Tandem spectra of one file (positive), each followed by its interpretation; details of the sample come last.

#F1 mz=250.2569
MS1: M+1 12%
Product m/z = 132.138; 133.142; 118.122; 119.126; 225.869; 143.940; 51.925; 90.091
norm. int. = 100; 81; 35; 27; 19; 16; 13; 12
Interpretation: No annotation. Retention time: 1358 s. Collision energy 30.

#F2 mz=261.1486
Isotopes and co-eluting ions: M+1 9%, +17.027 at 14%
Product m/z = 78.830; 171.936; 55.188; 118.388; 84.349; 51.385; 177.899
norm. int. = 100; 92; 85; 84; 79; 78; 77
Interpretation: Best ion formula, uncertain: C16H21O3+. Another ion of the same compound would help confirm this. Much of the strong signal is not assigned to this ion. Retention time: 1359 s. Collision energy 30.

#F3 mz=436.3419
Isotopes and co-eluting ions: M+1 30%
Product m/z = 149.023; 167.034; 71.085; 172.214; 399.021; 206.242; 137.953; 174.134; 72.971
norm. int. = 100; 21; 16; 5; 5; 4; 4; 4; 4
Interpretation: Likely formula C26H42O4 ([M+NH4]+, ion C26H46NO4+). Likely class: Benzene and substituted derivatives. Confidence 0.92. Retention time: 1361 s. Collision energy 30.
Peaks: m/z 167.034 C8H7O4+; m/z 149.023 C8H5O3+; m/z 71.085 C5H11+
Ranked candidates for C26H42O4 [M+NH4]+: Dinonyl phthalate, CCCCCCCCCOC(=O)c1ccccc1C(=O)OCCCCCCCCC 11%; Octyl decyl phthalate, CCCCCCCCCCOC(=O)c1ccccc1C(=O)OCCCCCCCC 5%; 1-O-heptyl 2-O-undecyl benzene-1,2-dicarboxylate, CCCCCCCCCCCOC(=O)c1ccccc1C(=O)OCCCCCCC 4%; bis(2-ethylheptyl) benzene-1,2-dicarboxylate, CCCCCC(CC)COC(=O)c1ccccc1C(=O)OCC(CC)CCCCC 3%; none of these 77%

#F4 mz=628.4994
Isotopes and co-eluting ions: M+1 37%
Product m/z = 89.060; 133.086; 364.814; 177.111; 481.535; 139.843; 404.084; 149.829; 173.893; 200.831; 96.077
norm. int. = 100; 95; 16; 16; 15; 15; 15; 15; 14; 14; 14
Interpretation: Best ion formula, uncertain: C32H70NO10+. A better scan would help confirm this. Confidence 0.70. Retention time: 1363 s. Collision energy 30.
Peaks: m/z 177.111 C8H17O4+; m/z 133.086 C6H13O3+; m/z 89.060 C4H9O2+
Ranked candidates for C32H66O10 [M+NH4]+: CCCCCCCCCCCCCCOCCOCCOCCOCCOCCOCCOCCOCCOCCO 18%; CCCCCCCCOCCOCCOCCOCCOCCOCCOCCOCCOCCOCCCCCC 4%; CCCCCCCOCCOCCOCCOCCOCCOCCOCCOCCOCCOCCCCCCC 3%; none of these 75%

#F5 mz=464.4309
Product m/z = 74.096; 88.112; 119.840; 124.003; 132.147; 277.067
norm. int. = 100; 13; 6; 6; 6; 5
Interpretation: Low-mass fragments fit 88.112 C5H14N+, 74.096 C4H12N+. The spectrum may be mixed. Retention time: 1364 s. Collision energy 30.

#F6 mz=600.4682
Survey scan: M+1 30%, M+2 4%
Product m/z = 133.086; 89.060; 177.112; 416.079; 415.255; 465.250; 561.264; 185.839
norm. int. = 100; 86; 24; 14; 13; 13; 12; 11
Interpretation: [M+NH4]+ of C30H62O10; probably Polidocanol, CCCCCCCCCCCCOCCOCCOCCOCCOCCOCCOCCOCCOCCO or a near isomer. Likely class: Organooxygen compounds. Confidence 0.70. Retention time: 1371 s. Collision energy 30.
Peaks: m/z 177.112 C8H17O4+; m/z 133.086 C6H13O3+; m/z 89.060 C4H9O2+
Ranked candidates for C30H62O10 [M+NH4]+: Polidocanol, CCCCCCCCCCCCOCCOCCOCCOCCOCCOCCOCCOCCOCCO 70%; none of these 30%

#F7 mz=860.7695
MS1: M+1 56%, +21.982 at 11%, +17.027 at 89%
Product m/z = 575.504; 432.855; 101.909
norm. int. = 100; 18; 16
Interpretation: Likely formula C54H98O6 ([M+NH4]+, ion C54H102NO6+). Likely class: Glycerolipids. Confidence 0.73. Retention time: 1376 s. Collision energy 30.
Peaks: m/z 575.504 C37H67O4+

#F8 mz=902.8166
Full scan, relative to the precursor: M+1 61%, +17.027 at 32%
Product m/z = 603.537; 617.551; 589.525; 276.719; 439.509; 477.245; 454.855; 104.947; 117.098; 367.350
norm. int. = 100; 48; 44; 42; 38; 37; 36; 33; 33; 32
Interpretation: The ion is C57H108NO6+. Retention time: 1386 s. Collision energy 30.

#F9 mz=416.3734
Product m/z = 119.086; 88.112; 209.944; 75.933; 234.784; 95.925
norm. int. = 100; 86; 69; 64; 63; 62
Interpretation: Best ion formula, uncertain: C24H50NO4+. Much of the strong signal is not assigned to this ion. The spectrum may be mixed. Retention time: 1393 s. Collision energy 30.

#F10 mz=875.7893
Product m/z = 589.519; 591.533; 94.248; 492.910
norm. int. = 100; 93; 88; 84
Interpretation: Best ion formula, uncertain: C55H104NO6+. Retention time: 1398 s. Collision energy 30.

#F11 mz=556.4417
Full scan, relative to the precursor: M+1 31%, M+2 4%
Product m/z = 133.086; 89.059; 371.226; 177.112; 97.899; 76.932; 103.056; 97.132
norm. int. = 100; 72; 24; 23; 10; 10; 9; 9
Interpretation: [M+NH4]+ of C28H58O9; probably Octaethylene glycol monododecyl ether, CCCCCCCCCCCCOCCOCCOCCOCCOCCOCCOCCOCCO or a near isomer. Likely class: Organooxygen compounds. Confidence 0.74. Retention time: 1401 s. Collision energy 30.
Peaks: m/z 371.226 C16H35O9+; m/z 177.112 C8H17O4+; m/z 133.086 C6H13O3+; m/z 89.059 C4H9O2+
Ranked candidates for C28H58O9 [M+NH4]+: Octaethylene glycol monododecyl ether, CCCCCCCCCCCCOCCOCCOCCOCCOCCOCCOCCOCCO 74%; none of these 26%

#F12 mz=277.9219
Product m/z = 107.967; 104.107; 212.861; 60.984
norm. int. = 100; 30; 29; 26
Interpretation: Likely inorganic or metal-containing ion. Confidence 0.65. The spectrum may be mixed. Retention time: 1403 s. Collision energy 30.

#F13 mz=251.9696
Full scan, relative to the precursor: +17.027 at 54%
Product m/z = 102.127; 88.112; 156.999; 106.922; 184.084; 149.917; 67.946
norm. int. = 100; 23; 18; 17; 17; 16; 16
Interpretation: Unassigned. Retention time: 1408 s. Collision energy 30.

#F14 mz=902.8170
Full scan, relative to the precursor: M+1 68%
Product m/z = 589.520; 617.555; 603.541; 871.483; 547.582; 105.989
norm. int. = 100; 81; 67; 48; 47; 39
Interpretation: The ion is C57H108NO6+. Retention time: 1408 s. Collision energy 30.

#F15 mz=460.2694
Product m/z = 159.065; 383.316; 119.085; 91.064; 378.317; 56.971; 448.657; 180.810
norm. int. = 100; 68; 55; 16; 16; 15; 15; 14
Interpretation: Low-mass fragments fit 159.065 C7H11O4+, 119.085 C9H11+. The spectrum may be mixed. Retention time: 1418 s. Collision energy 30.

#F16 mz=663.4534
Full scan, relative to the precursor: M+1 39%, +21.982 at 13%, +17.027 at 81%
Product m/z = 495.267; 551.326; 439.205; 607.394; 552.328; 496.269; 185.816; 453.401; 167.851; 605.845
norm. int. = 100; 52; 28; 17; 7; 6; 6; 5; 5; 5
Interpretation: Likely Tris(2,4-di-tert-butylphenyl)phosphate, CC(C)(C)c1ccc(OP(=O)(Oc2ccc(C(C)(C)C)cc2C(C)(C)C)Oc2ccc(C(C)(C)C)cc2C(C)(C)C)c(C(C)(C)C)c1 (C42H63O4P, [M+H]+). Retention time: 1437 s. Collision energy 30.

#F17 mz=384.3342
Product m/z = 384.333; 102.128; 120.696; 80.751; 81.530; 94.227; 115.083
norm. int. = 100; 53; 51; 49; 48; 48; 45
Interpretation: Best ion formula, uncertain: C27H43O+. What was isolated is the M+1 isotope of that ion. Retention time: 1440 s. Collision energy 30.

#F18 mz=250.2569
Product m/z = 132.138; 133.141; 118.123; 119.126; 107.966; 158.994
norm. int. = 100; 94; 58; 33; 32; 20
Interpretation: Unassigned. The spectrum may be mixed. Retention time: 1454 s. Collision energy 30.

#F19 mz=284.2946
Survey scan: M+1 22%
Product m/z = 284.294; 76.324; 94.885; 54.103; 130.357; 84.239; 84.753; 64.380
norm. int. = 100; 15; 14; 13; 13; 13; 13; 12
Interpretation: The ion is C18H38NO+. A better scan would help confirm this. Retention time: 1458 s. Collision energy 30.

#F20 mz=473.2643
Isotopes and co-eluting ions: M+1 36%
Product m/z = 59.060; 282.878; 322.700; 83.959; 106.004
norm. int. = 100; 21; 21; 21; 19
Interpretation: Low-mass fragments fit 59.060 C2H7N2+. Ranked ion formulas (unconfirmed): C26H37N2O6+ (51% of fragment height). Retention time: 1475 s. Collision energy 30.

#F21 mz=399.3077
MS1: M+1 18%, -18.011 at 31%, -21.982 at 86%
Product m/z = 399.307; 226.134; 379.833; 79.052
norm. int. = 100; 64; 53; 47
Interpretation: Best ion formula, uncertain: C21H44NaO5+. Another ion of the same compound would help confirm this. Retention time: 1480 s. Collision energy 30.

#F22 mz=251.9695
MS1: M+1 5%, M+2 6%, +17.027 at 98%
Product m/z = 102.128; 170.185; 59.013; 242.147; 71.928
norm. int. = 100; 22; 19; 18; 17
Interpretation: No annotation. Retention time: 1482 s. Collision energy 30.

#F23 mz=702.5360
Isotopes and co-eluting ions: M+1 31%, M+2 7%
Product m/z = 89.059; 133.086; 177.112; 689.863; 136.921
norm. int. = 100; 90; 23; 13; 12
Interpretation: Likely formula C35H72O12 ([M+NH4]+, ion C35H76NO12+). Likely class: Organooxygen compounds. Confidence 0.81. Retention time: 1486 s. Collision energy 30.
Peaks: m/z 177.112 C8H17O4+; m/z 133.086 C6H13O3+; m/z 89.059 C4H9O2+
Ranked candidates for C35H72O12 [M+NH4]+: CCCCCCCCCCCCCOCCOCCOCCOCCOCCOCCOCCOCCOCCOCCOCCO 49%; CC(C)CCCCCCCCCCOCCOCCOCCOCCOCCOCCOCCOCCOCCOCCOCCO 3%; none of these 48%

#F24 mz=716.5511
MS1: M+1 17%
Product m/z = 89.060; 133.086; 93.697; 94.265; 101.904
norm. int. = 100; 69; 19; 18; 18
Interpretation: Likely formula C36H74O12 ([M+NH4]+, ion C36H78NO12+). Confidence 0.72. Retention time: 1494 s. Collision energy 30.
Peaks: m/z 133.086 C6H13O3+; m/z 89.060 C4H9O2+

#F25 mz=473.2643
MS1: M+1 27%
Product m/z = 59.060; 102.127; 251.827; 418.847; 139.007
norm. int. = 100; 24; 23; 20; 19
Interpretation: Low-mass fragments fit 102.127 C6H16N+, 59.060 C2H7N2+. Retention time: 1514 s. Collision energy 30.

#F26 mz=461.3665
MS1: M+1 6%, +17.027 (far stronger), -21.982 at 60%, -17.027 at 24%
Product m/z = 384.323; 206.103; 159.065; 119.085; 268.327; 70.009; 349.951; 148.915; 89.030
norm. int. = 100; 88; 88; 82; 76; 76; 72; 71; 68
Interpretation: The ion is C25H50NO6+. What was isolated is the M+1 isotope of that ion. Retention time: 1514 s. Collision energy 30.

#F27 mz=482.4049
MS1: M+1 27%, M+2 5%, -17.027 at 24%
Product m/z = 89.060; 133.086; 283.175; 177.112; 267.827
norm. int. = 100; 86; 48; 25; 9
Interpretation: [M+NH4]+ of C25H52O7; a weak lead is CCCCCCCCCCCCCOCCOCCOCCOCCOCCOCCO or something close to it. Likely class: Organooxygen compounds. Confidence 0.52. Retention time: 1521 s. Collision energy 30.
Peaks: m/z 283.175 C12H27O7+
Ranked candidates for C25H52O7 [M+NH4]+: CCCCCCCCCCCCCOCCOCCOCCOCCOCCOCCO 32%; none of these 68%

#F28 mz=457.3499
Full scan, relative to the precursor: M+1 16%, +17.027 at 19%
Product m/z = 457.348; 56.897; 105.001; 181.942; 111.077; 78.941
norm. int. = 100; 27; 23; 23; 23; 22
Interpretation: Best ion formula, uncertain: C24H50NaO6+. Another ion of the same compound would help confirm this. Retention time: 1522 s. Collision energy 30.

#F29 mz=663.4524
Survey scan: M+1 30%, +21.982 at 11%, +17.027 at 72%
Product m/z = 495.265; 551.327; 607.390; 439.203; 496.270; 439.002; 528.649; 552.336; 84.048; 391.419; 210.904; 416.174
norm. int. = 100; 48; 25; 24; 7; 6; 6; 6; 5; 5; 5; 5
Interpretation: Likely Tris(2,4-di-tert-butylphenyl)phosphate, CC(C)(C)c1ccc(OP(=O)(Oc2ccc(C(C)(C)C)cc2C(C)(C)C)Oc2ccc(C(C)(C)C)cc2C(C)(C)C)c(C(C)(C)C)c1 (C42H63O4P, [M+H]+). Likely class: Organic phosphoric acids and derivatives. Confidence 0.81. Retention time: 1524 s. Collision energy 30.
Peaks: m/z 607.390 C38H56O4P+; m/z 551.327 C34H48O4P+; m/z 495.265 C30H40O4P+; m/z 439.203 C26H32O4P+
Ranked candidates for C42H63O4P [M+H]+: Tris(2,4-di-tert-butylphenyl)phosphate, CC(C)(C)c1ccc(OP(=O)(Oc2ccc(C(C)(C)C)cc2C(C)(C)C)Oc2ccc(C(C)(C)C)cc2C(C)(C)C)c(C(C)(C)C)c1 81%; none of these 19%

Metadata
Instrument: Thermo Orbitrap ID-X Tribrid
Run type: pooled QC
Method: positive mode lipidomics, C18
Sample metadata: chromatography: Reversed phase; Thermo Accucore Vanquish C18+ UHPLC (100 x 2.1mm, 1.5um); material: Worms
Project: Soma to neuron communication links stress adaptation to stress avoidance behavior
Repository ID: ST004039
